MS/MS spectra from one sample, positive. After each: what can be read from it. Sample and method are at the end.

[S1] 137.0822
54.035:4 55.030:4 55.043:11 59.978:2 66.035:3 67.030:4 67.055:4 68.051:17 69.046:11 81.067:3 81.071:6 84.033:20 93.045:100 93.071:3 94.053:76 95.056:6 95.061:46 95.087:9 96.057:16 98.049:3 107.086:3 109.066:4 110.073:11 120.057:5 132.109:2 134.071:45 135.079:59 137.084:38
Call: Ion formula probably C6H9N4+. Possibly formed in the source. (p = 0.64). Retention 0.4 min.
Peak assignments: 67.030 C3H3N2+; 68.051 C4H6N+; 69.046 C3H5N2+; 93.045 C5H5N2+; 95.061 C5H7N2+; 96.057 C4H6N3+; 110.073 C5H8N3+; 120.057 C6H6N3+; 137.084 C6H9N4+ (precursor)

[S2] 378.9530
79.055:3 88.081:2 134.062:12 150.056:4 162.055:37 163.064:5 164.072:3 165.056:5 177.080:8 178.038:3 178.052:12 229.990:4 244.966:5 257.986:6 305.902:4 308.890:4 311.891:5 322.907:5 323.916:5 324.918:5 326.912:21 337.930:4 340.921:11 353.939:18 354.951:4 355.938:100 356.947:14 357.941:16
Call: Reads as inorganic or metal-containing ion. (p = 0.80). Retention 3.9 min.

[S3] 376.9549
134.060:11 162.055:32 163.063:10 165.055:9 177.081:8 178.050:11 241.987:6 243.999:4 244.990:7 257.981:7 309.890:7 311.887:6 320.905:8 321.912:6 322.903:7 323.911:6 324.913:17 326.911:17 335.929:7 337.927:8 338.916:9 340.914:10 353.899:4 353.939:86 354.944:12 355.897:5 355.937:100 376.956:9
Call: Reads as inorganic or metal-containing ion. (p = 0.80). Retention 3.9 min.

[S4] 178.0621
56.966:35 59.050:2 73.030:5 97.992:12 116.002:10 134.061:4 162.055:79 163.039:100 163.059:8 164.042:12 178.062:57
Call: Likely calcium adduct ion: CaC4H14N2O3+. (p = 0.64). Retention 3.9 min.

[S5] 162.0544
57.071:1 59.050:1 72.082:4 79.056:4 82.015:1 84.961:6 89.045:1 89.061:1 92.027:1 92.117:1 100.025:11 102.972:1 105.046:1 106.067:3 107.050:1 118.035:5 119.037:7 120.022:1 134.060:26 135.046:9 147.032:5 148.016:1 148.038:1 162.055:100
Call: Ion formula probably C9H8NO2+. (p = 0.51). Retention 3.9 min.
Peak assignments: 79.056 C6H7+; 106.067 C7H8N+; 107.050 C7H7O+; 134.060 C8H8NO+; 135.046 C8H7O2+; 162.055 C9H8NO2+ (precursor)

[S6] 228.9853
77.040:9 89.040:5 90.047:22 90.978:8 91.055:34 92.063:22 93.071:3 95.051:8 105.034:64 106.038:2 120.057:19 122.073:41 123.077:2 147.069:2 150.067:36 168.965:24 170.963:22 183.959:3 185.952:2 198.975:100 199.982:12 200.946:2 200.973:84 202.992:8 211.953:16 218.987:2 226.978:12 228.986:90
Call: Losses from the precursor: CH2O to 198.975, C2H4O2 to 168.965. Retention 3.9 min.

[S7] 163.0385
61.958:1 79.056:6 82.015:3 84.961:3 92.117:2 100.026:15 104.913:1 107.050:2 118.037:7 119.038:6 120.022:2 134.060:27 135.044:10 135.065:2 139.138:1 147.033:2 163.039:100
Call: Ion formula probably C9H7O3+. Retention 3.9 min.

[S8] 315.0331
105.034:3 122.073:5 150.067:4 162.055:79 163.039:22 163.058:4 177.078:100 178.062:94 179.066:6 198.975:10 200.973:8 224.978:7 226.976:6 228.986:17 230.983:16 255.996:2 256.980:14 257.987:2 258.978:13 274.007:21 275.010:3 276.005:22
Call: Likely calcium adduct ion: CaC10H15N2O5S+. (p = 0.57). Retention 3.9 min.

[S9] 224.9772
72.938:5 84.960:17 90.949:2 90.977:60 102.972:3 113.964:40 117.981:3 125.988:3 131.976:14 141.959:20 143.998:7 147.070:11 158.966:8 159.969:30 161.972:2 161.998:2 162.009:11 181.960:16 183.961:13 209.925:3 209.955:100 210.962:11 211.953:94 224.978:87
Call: Reads as inorganic or metal-containing ion. (p = 0.80). Retention 3.9 min.

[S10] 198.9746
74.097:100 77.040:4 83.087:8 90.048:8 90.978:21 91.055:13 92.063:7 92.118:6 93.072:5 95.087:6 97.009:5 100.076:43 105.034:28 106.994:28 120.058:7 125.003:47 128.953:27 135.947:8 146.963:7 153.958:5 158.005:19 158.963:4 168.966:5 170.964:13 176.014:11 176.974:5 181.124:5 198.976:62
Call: Not annotated. Retention 4.0 min.

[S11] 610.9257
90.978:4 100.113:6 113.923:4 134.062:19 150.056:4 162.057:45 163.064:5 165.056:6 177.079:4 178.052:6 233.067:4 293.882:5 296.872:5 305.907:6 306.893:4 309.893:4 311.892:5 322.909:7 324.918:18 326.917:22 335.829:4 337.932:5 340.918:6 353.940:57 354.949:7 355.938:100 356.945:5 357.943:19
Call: Reads as inorganic or metal-containing ion. (p = 0.80). Retention 4.0 min.

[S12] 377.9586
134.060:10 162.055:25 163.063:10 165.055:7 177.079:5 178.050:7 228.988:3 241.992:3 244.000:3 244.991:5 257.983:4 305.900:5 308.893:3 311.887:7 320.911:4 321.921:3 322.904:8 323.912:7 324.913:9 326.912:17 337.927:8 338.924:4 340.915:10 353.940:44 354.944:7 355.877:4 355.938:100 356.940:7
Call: Reads as inorganic or metal-containing ion. (p = 0.80). Retention 4.0 min.

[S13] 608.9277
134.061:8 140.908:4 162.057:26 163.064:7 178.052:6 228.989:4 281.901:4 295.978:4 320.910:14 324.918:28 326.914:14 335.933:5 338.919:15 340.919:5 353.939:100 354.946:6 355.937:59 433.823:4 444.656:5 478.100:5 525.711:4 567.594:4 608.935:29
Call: Reads as inorganic or metal-containing ion. (p = 0.80). Retention 4.0 min.

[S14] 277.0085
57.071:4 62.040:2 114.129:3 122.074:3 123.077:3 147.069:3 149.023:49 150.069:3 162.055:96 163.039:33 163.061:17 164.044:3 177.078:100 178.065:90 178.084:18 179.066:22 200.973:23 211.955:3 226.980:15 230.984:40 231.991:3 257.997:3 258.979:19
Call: Likely calcium adduct ion: CaC11H11NO3S+. (p = 0.52). Retention 4.0 min.

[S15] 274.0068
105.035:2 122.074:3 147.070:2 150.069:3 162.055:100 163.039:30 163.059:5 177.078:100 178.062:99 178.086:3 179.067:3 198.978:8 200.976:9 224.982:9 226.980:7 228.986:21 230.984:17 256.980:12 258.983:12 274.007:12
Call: Losses from the precursor: NH3 to 256.980, CH3NO to 228.986. Ranked ion formulas (unconfirmed): C10H13BrNO3+ (score 0.19, explains 69%). Retention 4.0 min.

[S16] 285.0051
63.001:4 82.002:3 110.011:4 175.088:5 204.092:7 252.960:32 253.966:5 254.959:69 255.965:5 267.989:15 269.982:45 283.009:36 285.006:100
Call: Reads as inorganic or metal-containing ion. (p = 0.80). Retention 5.2 min.

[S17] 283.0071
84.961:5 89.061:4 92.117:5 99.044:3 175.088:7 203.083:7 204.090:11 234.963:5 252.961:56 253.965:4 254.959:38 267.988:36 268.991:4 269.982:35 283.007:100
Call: Reads as inorganic or metal-containing ion. (p = 0.80). Retention 5.2 min.

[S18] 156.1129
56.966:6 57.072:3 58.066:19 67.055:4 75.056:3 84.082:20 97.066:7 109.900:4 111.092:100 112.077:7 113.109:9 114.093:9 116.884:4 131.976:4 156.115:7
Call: Ion C7H14N3O+, likely [M+H]+ of C7H13N3O; structure open. Likely class: Carboxylic acids and derivatives. (p = 0.84). Retention 9.1 min.
Peak assignments: 58.066 C3H8N+; 67.055 C5H7+; 84.082 C5H10N+; 97.066 C6H9O+; 111.092 C6H11N2+; 112.077 C6H10NO+; 113.109 C6H13N2+; 114.093 C6H12NO+; 156.115 C7H14N3O+ (precursor)

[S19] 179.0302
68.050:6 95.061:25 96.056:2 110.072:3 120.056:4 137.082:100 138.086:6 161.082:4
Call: Unassigned. Retention 12.3 min.

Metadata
Species named by the depositors: Law enforcement seizures, Powder
Study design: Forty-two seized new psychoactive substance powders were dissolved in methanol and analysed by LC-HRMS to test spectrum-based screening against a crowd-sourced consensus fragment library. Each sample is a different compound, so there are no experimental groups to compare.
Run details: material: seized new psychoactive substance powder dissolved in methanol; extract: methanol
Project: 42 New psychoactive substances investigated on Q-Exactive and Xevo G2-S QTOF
Tags: new psychoactive substances, NPS, data dependent acquisition, data independent acquisition
MassIVE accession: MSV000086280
